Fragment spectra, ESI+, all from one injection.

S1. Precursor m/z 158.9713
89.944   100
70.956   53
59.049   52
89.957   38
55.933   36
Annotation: Reads as inorganic or metal-containing ion. (p = 0.65). Observed at 1623 s. Collision energy 20.

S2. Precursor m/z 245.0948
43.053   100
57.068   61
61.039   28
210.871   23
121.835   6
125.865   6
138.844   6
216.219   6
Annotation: Low-mass fragments fit 57.068 C4H9+, 43.053 C3H7+. Observed at 1623 s. Collision energy 20.

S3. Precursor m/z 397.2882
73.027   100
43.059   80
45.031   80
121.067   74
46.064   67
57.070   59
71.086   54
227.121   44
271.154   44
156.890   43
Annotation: Tentative composition C23H41O5+. This scan alone may not settle the call. Some main peaks are unassigned, so the spectrum may be mixed. Observed at 1624 s. Collision energy 20.

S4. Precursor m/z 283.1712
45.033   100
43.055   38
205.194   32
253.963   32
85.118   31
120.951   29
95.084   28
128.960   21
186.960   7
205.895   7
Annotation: Likely formula C12H26O7 ([M+H]+, ion C12H27O7+). This scan alone may not settle the call. (p = 0.79). Observed at 1623 s. Collision energy 20.
Structure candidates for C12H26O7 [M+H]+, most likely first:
Hexaethylene glycol, OCCOCCOCCOCCOCCOCCO: 18%
OCCOCC(CCO)(COCCO)COCCO: 8%
other: 74%
Assigned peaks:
m/z 95.084 C7H11+
m/z 45.033 C2H5O+
m/z 43.055 C3H7+

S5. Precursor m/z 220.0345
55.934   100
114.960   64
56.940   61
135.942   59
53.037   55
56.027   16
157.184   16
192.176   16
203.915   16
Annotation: Reads as inorganic or metal-containing ion. (p = 0.65). Observed at 1624 s. Collision energy 20.

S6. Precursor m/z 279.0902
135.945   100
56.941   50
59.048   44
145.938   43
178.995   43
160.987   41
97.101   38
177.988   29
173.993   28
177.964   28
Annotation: Low-mass fragments fit 97.101 C7H13+, 59.048 C3H7O+. Observed at 1623 s. Collision energy 20.

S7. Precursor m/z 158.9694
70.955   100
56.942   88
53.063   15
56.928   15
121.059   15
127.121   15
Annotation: Reads as inorganic or metal-containing ion. (p = 0.80). Observed at 1623 s. Collision energy 20.

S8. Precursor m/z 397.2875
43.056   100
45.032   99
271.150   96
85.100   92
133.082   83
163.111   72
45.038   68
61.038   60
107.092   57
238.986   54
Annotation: Tentative composition C23H41O5+. This scan alone may not settle the call. Some main peaks are unassigned, so the spectrum may be mixed. Observed at 1623 s. Collision energy 20.

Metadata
Species: Homo sapiens
Mass spectrometer: Bruker TIMS tof MS
This injection: extract: FASP filtrate; material: urine; sample source: Urine; factor: Metabolite peak Area
Data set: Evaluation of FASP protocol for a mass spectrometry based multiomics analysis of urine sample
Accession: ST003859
